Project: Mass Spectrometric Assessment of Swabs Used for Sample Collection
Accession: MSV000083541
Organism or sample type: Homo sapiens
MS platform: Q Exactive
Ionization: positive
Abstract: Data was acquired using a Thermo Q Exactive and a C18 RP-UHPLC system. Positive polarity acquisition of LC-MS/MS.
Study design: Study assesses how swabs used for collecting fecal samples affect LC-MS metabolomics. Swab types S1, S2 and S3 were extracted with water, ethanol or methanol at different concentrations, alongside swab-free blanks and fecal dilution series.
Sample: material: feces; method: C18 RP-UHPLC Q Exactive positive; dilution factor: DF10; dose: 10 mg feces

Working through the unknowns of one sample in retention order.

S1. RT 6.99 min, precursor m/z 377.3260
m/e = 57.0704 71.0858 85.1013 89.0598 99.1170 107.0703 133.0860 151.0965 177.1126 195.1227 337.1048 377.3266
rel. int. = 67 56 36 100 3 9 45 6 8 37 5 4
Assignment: [M+H]+ of C21H44O5; a weak lead is 2-[2-[2-(2-tridecoxyethoxy)ethoxy]ethoxy]ethanol, CCCCCCCCCCCCCOCCOCCOCCOCCO or something close to it. Class: Organooxygen compounds. (p = 0.58).
Candidates for C21H44O5 [M+H]+, with the chance of each: 2-[2-[2-(2-tridecoxyethoxy)ethoxy]ethoxy]ethanol, CCCCCCCCCCCCCOCCOCCOCCOCCO: 0.58; not listed: 0.42
Peak assignments: m/z 57.0704 C4H9+; m/z 71.0858 C5H11+; m/z 85.1013 C6H13+; m/z 107.0703 C4H11O3+; m/z 151.0965 C6H15O4+; m/z 195.1227 C8H19O5+; m/z 377.3266 C21H45O5+ precursor

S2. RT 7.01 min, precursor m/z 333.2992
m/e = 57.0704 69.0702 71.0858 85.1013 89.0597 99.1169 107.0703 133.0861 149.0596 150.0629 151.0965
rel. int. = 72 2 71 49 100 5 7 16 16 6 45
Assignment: [M+H]+ of C19H40O4; a weak lead is 2-[2-(2-tridecoxyethoxy)ethoxy]ethanol, CCCCCCCCCCCCCOCCOCCOCCO or something close to it. Class: Organooxygen compounds. (p = 0.65).
Candidates for C19H40O4 [M+H]+, with the chance of each: 2-[2-(2-tridecoxyethoxy)ethoxy]ethanol, CCCCCCCCCCCCCOCCOCCOCCO: 0.65; 2-[2-[2-(11-methyldodecoxy)ethoxy]ethoxy]ethanol, CC(C)CCCCCCCCCCOCCOCCOCCO: 0.04; not listed: 0.31
Peak assignments: m/z 57.0704 C4H9+; m/z 71.0858 C5H11+; m/z 85.1013 C6H13+; m/z 99.1169 C7H15+; m/z 107.0703 C4H11O3+; m/z 151.0965 C6H15O4+

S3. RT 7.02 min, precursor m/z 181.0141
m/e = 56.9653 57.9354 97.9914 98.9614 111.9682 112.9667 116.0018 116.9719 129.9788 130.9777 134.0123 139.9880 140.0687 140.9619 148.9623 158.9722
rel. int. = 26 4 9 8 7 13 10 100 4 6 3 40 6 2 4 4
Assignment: Reads as inorganic or metal-containing ion. (p = 0.80)

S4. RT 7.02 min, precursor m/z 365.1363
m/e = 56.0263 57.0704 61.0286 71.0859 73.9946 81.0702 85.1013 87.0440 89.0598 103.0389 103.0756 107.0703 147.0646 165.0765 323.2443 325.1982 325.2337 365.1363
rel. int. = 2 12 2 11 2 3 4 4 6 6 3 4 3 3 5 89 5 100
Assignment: Fragments with one fitting formula: 103.0389 C4H7O3+, 89.0598 C4H9O2+, 71.0859 C5H11+, 57.0704 C4H9+.

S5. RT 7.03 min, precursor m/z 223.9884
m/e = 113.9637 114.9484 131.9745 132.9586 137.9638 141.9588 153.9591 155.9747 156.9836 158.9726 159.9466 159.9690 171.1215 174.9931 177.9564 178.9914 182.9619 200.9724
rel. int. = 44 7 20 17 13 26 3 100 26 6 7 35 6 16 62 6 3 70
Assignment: Reads as inorganic or metal-containing ion. (p = 0.80)

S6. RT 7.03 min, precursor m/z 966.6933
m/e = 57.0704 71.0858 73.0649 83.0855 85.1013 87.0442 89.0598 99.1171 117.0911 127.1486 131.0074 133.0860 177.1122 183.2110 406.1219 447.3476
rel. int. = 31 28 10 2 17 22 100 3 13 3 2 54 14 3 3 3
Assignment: [M+NH4]+ of C47H96O18; a weak lead is CCCCCCCCCCCCCOCCOCCOCCOCCOCCOCCOCCOCCOCCOCCOCCOCCOCCOCCOCCOCCOCCO or something close to it. (p = 0.51).
Candidates for C47H96O18 [M+NH4]+, with the chance of each: CCCCCCCCCCCCCOCCOCCOCCOCCOCCOCCOCCOCCOCCOCCOCCOCCOCCOCCOCCOCCOCCO: 0.28; CC(C)CCCCCCCCCCOCCOCCOCCOCCOCCOCCOCCOCCOCCOCCOCCOCCOCCOCCOCCOCCOCCO: 0.15; not listed: 0.57
Peak assignments: m/z 57.0704 C4H9+; m/z 71.0858 C5H11+; m/z 73.0649 C4H9O+; m/z 85.1013 C6H13+; m/z 87.0442 C4H7O2+; m/z 89.0598 C4H9O2+; m/z 117.0911 C6H13O2+; m/z 133.0860 C6H13O3+; m/z 177.1122 C8H17O4+

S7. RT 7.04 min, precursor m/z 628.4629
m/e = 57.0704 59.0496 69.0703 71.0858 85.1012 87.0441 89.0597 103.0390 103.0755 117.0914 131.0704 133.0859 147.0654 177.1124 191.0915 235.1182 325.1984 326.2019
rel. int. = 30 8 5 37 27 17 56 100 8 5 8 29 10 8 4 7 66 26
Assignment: [M+NH4]+ of C31H62O11; a weak lead is CCCCCCCCCCCCCOCCOCCOCCOCCOCCOCCOCCOCCOCC(=O)O or something close to it. Class: Carboxylic acids and derivatives. A better scan would help confirm this. (p = 0.52).
Candidates for C31H62O11 [M+NH4]+, with the chance of each: CCCCCCCCCCCCCOCCOCCOCCOCCOCCOCCOCCOCCOCC(=O)O: 0.52; not listed: 0.48
Peak assignments: m/z 57.0704 C4H9+; m/z 59.0496 C3H7O+; m/z 69.0703 C5H9+; m/z 71.0858 C5H11+; m/z 85.1012 C6H13+; m/z 87.0441 C4H7O2+; m/z 89.0597 C4H9O2+; m/z 103.0390 C4H7O3+; m/z 103.0755 C5H11O2+; m/z 117.0914 C6H13O2+; m/z 131.0704 C6H11O3+; m/z 133.0859 C6H13O3+; m/z 147.0654 C6H11O4+; m/z 177.1124 C8H17O4+; m/z 235.1182 C10H19O6+

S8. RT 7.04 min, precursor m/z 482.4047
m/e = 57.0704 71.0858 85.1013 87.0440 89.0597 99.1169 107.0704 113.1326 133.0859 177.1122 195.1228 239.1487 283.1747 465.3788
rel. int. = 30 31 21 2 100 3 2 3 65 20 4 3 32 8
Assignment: Ion C25H56NO7+, likely [M+NH4]+ of C25H52O7; structure open. Class: Organooxygen compounds. (p = 0.88).
Candidates for C25H52O7 [M+NH4]+, with the chance of each: CCCCCCCCCCCCCOCCOCCOCCOCCOCCOCCO: 0.28; CCCCCCCCCCCC(C)OCCOCCOCCOCCOCCOCCO (in silico): 0.06; not listed: 0.66
Peak assignments: m/z 57.0704 C4H9+; m/z 71.0858 C5H11+; m/z 85.1013 C6H13+; m/z 283.1747 C12H27O7+; m/z 465.3788 C25H53O7+ loss of NH3
